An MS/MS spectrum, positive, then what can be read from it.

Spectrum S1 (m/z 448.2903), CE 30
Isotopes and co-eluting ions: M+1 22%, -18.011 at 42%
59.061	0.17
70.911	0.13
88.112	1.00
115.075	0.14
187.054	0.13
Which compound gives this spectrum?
Low-mass fragments fit 115.075 C6H11O2+, 88.112 C5H14N+, 59.061 C2H7N2+. No confident formula. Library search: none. Elutes at 18.9 min.

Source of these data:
Species: Caenorhabditis elegans
MS platform: Thermo Orbitrap ID-X Tribrid
Medium: NGM plates with OP50, 51 mM NaCl
Method: positive mode lipidomics, C18
Genotype: wild type
Time: day 1 adult
Material: whole worms (day 1 adults)
Sample: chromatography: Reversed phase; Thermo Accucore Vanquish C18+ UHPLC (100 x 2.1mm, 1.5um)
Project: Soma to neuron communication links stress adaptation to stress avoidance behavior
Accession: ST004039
